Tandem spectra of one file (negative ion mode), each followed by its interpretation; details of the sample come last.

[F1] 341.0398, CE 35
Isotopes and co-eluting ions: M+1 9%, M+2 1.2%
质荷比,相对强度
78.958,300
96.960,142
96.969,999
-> Reads as inorganic or metal-containing ion. It comes off at 133 s.

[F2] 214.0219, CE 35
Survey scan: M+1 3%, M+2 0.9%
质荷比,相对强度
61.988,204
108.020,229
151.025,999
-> The ion is C5H4N5O5-. It comes off at 117 s.

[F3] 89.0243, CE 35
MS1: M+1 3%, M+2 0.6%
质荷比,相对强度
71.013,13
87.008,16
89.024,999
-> Likely formula C3H6O3 ([M-H]-, ion C3H5O3-). It comes off at 126 s.

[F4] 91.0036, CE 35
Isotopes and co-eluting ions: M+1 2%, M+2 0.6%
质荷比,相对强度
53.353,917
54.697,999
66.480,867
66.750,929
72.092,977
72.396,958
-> Ion formula probably C2H3O4-. This scan alone may not settle the call. Some main peaks are unassigned, so the spectrum may be mixed. It comes off at 117 s.

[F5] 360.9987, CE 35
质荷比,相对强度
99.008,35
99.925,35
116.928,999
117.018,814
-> Reads as inorganic or metal-containing ion. The spectrum may be mixed. It comes off at 123 s.

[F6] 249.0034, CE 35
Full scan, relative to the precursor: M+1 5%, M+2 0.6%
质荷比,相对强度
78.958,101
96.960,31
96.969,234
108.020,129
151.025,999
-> Precursor loses H3PO4 to 151.025. Ranked ion formulas (unconfirmed): C5H6N4O6P- (score 0.88, explains 88%). If right, neutral C5H7N4O6P, [M-H]-. Under C5H6N4O6P-: assigned ions: 151.025 C5H3N4O2-, 108.020 C4H2N3O-, 96.969 H2O4P-, 78.958 O3P-. It comes off at 117 s.

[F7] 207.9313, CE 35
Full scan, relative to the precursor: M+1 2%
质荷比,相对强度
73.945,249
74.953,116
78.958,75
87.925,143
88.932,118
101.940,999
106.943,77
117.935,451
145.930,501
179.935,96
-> Reads as inorganic or metal-containing ion. It comes off at 120 s.

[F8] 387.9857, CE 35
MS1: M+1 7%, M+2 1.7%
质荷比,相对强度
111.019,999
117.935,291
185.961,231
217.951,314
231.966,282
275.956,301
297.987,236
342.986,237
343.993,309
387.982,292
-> Reads as inorganic or metal-containing ion. It comes off at 128 s.

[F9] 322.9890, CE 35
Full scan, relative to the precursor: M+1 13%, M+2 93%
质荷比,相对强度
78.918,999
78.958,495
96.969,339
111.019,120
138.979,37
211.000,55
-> Reads as inorganic or metal-containing ion. It comes off at 125 s.

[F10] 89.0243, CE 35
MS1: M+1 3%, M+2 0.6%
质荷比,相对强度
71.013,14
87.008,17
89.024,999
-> [M-H]- of C3H6O3, probably Lactic acid, CC(O)C(=O)O. It comes off at 120 s.

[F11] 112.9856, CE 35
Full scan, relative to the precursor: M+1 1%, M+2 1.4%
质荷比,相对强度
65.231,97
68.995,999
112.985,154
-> [M-H]- of C2HF3O2, probably Trifluoroacetic acid, O=C(O)C(F)(F)F. This scan alone may not settle the call. It comes off at 125 s.
Peak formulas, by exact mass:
- m/z 68.995 CF3- (CO2 lost)
- m/z 112.985 C2F3O2- precursor
Ranked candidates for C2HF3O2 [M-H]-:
- Trifluoroacetic acid, O=C(O)C(F)(F)F: 77%
- none of these: 23%

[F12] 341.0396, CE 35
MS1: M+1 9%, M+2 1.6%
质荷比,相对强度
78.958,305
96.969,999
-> Reads as inorganic or metal-containing ion. It comes off at 122 s.

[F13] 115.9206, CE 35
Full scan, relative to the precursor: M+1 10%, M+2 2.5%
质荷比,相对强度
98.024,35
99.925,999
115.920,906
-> Reads as inorganic or metal-containing ion. It comes off at 119 s.

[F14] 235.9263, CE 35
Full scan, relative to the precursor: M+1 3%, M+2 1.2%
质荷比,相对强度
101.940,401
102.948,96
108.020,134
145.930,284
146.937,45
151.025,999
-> Reads as inorganic or metal-containing ion. It comes off at 119 s.

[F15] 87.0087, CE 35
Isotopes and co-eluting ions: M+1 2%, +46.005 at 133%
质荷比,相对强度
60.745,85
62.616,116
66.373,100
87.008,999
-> Ion formula probably C3H3O3-. This scan alone may not settle the call. It comes off at 125 s.

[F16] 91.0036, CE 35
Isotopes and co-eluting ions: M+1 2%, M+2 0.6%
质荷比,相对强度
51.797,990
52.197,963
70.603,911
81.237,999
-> Ion formula probably C2H3O4-. This scan alone may not settle the call. It comes off at 127 s.

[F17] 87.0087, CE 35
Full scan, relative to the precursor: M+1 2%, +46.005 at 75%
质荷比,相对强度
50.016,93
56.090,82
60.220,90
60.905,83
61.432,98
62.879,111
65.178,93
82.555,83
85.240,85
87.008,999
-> Ion formula probably C3H3O3-. This scan alone may not settle the call. It comes off at 130 s.

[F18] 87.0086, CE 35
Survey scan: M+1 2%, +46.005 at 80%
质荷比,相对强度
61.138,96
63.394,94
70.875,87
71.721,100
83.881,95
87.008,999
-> Ion formula probably C3H3O3-. This ion alone may not settle the call. It comes off at 119 s.

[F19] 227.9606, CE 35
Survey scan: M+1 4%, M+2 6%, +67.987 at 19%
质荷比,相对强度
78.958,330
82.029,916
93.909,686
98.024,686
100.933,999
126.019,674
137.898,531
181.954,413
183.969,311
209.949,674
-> Likely iron adduct ion: FeC6H6NO5-. It comes off at 118 s.

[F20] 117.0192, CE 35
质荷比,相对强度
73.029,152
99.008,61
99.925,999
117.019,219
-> The ion is C4H5O4-. The spectrum may be mixed. It comes off at 121 s.

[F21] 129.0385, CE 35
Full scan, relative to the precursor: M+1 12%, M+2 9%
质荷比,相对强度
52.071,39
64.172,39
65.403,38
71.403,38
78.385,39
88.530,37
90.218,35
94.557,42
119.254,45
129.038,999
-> Ion formula probably C5H6NO3-. What was isolated is the M+1 isotope of that ion. It comes off at 121 s.

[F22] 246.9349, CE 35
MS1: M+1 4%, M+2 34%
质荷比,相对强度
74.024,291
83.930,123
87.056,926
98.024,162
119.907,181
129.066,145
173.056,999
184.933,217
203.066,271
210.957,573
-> Precursor loses HCl to 210.957. It comes off at 118 s.

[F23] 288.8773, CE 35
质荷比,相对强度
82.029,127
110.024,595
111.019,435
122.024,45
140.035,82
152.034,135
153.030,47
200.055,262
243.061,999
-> Reads as inorganic or metal-containing ion. This scan alone may not settle the call. The spectrum may be mixed. It comes off at 120 s.

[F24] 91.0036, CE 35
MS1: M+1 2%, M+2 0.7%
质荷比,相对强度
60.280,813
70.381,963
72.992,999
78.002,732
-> Ion formula probably C2H3O4-. This scan alone may not settle the call. It comes off at 133 s.

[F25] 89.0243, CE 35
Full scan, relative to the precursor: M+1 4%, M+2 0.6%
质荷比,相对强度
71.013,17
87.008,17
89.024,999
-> Likely formula C3H6O3 ([M-H]-, ion C3H5O3-). It comes off at 131 s.
Peak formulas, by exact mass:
- m/z 71.013 C3H3O2- (H2O lost)
- m/z 89.024 C3H5O3- precursor
Ranked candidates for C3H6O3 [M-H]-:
- Lactic acid, CC(O)C(=O)O: 21%
- Dihydroxyacetone, O=C(CO)CO: 5%
- none of these: 74%

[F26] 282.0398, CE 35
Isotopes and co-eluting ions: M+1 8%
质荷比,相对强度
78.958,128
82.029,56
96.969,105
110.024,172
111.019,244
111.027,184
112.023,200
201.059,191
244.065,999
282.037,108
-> Unassigned. It comes off at 127 s.

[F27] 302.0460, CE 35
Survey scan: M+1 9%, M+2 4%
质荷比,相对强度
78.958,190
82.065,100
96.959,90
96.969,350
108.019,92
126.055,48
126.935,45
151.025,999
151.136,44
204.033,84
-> Unknown. It comes off at 125 s.

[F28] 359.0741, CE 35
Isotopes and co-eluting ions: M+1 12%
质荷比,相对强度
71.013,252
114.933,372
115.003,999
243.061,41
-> Ion formula probably C13H15N2O10-. It comes off at 128 s.
Peak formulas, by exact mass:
- m/z 71.013 C3H3O2-
- m/z 115.003 C4H3O4-
- m/z 243.061 C9H11N2O6- (C4H4O4 lost)

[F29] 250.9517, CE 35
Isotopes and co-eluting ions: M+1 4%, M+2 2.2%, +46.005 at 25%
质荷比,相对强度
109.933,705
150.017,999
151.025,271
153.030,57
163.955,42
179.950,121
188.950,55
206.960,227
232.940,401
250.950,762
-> Reads as inorganic or metal-containing ion. It comes off at 119 s.

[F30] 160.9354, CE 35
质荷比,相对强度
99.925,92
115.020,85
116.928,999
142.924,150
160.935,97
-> Reads as inorganic or metal-containing ion. It comes off at 118 s.

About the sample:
Source: Homo sapiens
Acquired on: Thermo Fusion Tribrid Orbitrap
Material: colon biopsy
Clinical group: non-IBD control
Treatment: none (non-IBD control)
Sample metadata: factor: Control; chromatography: Reversed phase; ACQUITY UPLC CSH C18 (100 x 1 mm, 1.7 um); sample source: Biopsy
Project: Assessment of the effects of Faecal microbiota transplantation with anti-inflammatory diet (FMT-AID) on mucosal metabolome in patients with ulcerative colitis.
